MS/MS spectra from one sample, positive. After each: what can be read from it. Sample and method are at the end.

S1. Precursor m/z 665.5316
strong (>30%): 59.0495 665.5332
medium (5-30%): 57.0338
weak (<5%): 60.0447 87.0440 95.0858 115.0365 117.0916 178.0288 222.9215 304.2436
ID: Small ions: 117.0916 C6H13O2+, 95.0858 C7H11+, 87.0440 C4H7O2+, 60.0447 C2H6NO+, 59.0495 C3H7O+, 57.0338 C3H5O+. No confident formula. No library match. Elutes at 241 s.

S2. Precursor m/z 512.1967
strong (>30%): 75.0441 [C3H7O2+] 84.0443 [C4H6NO+] 126.0550 [C6H8NO2+] 138.0550 [C7H8NO2+] 144.0655 [C6H10NO3+] 186.0759 [C8H12NO4+] 204.0867 [C8H14NO5+]
medium (5-30%): 60.0445 [C2H6NO+] 70.0650 [C4H8N+] 72.0808 [C4H10N+] 84.0807 [C5H10N+] 85.0284 [C4H5O2+] 86.0964 [C5H12N+] 96.0442 [C5H6NO+] 98.0600 [C5H8NO+] 110.0712 168.0660 [C8H10NO3+] 366.1392 [C14H24NO10+ (loss of C6H10O4)]
ID: Tentatively globo-H, CC(=O)NC1C(O)OC(CO)C(O)C1OC1OC(CO)C(O)C(O)C1OC1OC(C)C(O)C(O)C1O or a related isomer (C20H35NO15, [M+H-H2O]+). Class: Organooxygen compounds. Confidence 0.51. Elutes at 347 s.
Candidates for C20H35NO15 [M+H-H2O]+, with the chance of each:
- Glycan Le-X Trisaccharide, CC(=O)NC1C(O)OC(CO)C(OC2OC(CO)C(O)C(O)C2O)C1OC1OC(C)C(O)C(O)C1O 0.12
- globo-H, CC(=O)NC1C(O)OC(CO)C(O)C1OC1OC(CO)C(O)C(O)C1OC1OC(C)C(O)C(O)C1O 0.06
- Glycan Le-A Trisaccharide, CC(=O)NC1C(O)OC(CO)C(OC2OC(C)C(O)C(O)C2O)C1OC1OC(CO)C(O)C(O)C1O 0.03
- Glycan A-Trisaccharide, CC(=O)NC1C(OC2C(O)C(CO)OC(O)C2OC2OC(C)C(O)C(O)C2O)OC(CO)C(O)C1O 0.03
- not listed 0.76

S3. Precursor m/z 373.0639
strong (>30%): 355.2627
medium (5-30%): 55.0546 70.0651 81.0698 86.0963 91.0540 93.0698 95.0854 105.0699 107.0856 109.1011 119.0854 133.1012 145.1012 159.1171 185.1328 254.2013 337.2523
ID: Small ions: 159.1171 C12H15+, 145.1012 C11H13+, 133.1012 C10H13+, 119.0854 C9H11+, 109.1011 C8H13+, 107.0856 C8H11+, 105.0699 C8H9+, 95.0854 C7H11+, 93.0698 C7H9+, 91.0540 C7H7+, 86.0963 C5H12N+, 81.0698 C6H9+, 70.0651 C4H8N+, 55.0546 C4H7+. Commonly read as 91.0540 (benzyl or tropylium), though other structures fit. No confident formula. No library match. Elutes at 357 s.

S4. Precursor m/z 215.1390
strong (>30%): 72.0808 [C4H10N+ (loss of C6H9NO3)] 95.0857 [C7H11+ (loss of C3H8N2O3)]
medium (5-30%): 56.0498 [C3H6N+ (loss of C7H13NO3)] 56.9651 67.0544 [C5H7+ (loss of C5H12N2O3)] 69.0699 [C5H9+ (loss of C5H10N2O3)] 70.0652 [C4H8N+ (loss of C6H11NO3)] 81.0699 [C6H9+ (loss of C4H10N2O3)] 84.0443 [C4H6NO+ (loss of C6H13NO2)] 86.0602 [C4H8NO+ (loss of C6H11NO2)] 86.0962 [C5H12N+ (loss of C5H7NO3)] 91.0542 [C7H7+ (loss of C3H12N2O3)] 98.0964 [C6H12N+ (loss of C4H7NO3)] 98.9754 109.1011 [C8H13+ (loss of C2H6N2O3)] 133.1012 215.1408 [C10H19N2O3+ precursor]
weak (<5%): 141.1020 [C7H13N2O+ (loss of C3H6O2)]
ID: Likely formula C10H18N2O3 ([M+H]+, ion C10H19N2O3+). Confidence 0.82. Elutes at 410 s.

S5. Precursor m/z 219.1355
strong (>30%): 113.0597 136.0869 [C7H10N3+ (loss of C3H5N3)] 219.1359 [C10H15N6+ precursor]
medium (5-30%): 56.0497 [C3H6N+ (loss of C7H9N5)] 69.0335 70.0652 [C4H8N+ (loss of C6H7N5)] 72.0808 [C4H10N+ (loss of C6H5N5)] 95.0603 [C5H7N2+ (loss of C5H8N4)] 109.0760 [C6H9N2+ (loss of C4H6N4)] 110.0714 [C5H8N3+ (loss of C5H7N3)] 112.0870 [C5H10N3+ (loss of C5H5N3)] 135.0664 [C6H7N4+ (loss of C4H8N2)] 137.0822 [C6H9N4+ (loss of C4H6N2)] 151.0983 [C7H11N4+ (loss of C3H4N2)] 161.0817 [C8H9N4+ (loss of C2H6N2)] 177.1140 178.1089 [C8H12N5+ (loss of C2H3N)] 202.1096 [C10H12N5+ (loss of NH3)]
ID: Ion formula probably C10H15N6+. Confidence 0.57. Elutes at 282 s.
Candidates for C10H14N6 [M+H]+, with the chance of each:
- 1,4,7-triazecane-1,4,7-tricarbonitrile, N#CN1CCCN(C#N)CCN(C#N)CC1 0.19
- not listed 0.81

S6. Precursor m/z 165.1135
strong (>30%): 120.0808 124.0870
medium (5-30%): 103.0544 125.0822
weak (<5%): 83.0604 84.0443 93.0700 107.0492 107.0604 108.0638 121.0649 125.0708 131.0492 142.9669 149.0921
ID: Ion formula C8H13N4+; adduct and structure open. Elutes at 338 s.

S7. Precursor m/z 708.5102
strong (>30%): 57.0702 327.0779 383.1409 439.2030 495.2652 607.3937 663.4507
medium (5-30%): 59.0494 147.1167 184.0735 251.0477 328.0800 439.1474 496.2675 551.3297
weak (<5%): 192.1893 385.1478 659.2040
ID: Small ions: 147.1167 C11H15+, 59.0494 C3H7O+, 57.0702 C4H9+. No confident formula. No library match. Elutes at 299 s.

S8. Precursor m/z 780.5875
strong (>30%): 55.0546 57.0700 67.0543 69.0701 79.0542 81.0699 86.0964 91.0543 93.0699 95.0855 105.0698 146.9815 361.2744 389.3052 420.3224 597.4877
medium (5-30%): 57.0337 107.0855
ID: Small ions: 107.0855 C8H11+, 105.0698 C8H9+, 95.0855 C7H11+, 93.0699 C7H9+, 91.0543 C7H7+, 86.0964 C5H12N+, 81.0699 C6H9+, 79.0542 C6H7+, 69.0701 C5H9+, 67.0543 C5H7+, 57.0700 C4H9+, 57.0337 C3H5O+, 55.0546 C4H7+. Commonly read as 91.0543 (benzyl or tropylium), though other structures fit. No confident formula. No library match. Elutes at 329 s.

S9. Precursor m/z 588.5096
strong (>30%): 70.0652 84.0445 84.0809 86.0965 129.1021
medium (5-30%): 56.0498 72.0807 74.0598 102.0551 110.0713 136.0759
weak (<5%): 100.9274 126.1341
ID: Ranked ion formulas (unconfirmed): C36H66N3O3+ (94% of fragment height). If right, neutral C36H65N3O3, [M+H]+. Under C36H66N3O3+: main product ions: 136.0759 C8H10NO+, 129.1021 C6H13N2O+, 110.0713 C5H8N3+, 102.0551 C4H8NO2+, 86.0965 C5H12N+, 84.0809 C5H10N+, 84.0445 C4H6NO+, 74.0598 C3H8NO+, 72.0807 C4H10N+, 70.0652 C4H8N+, 56.0498 C3H6N+. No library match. Elutes at 361 s.

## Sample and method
Source: Mus musculus
Instrument: Q Exactive
Study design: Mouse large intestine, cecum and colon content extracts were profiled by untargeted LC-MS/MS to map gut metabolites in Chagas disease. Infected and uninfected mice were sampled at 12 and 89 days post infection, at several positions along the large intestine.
Health: Chagas disease
Time: 12 days post infection
Material: cecum tissue
Method: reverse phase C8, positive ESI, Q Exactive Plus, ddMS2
Treatment: Trypanosoma cruzi infection
Data set: Mice GIMap Large-Intestine Positive
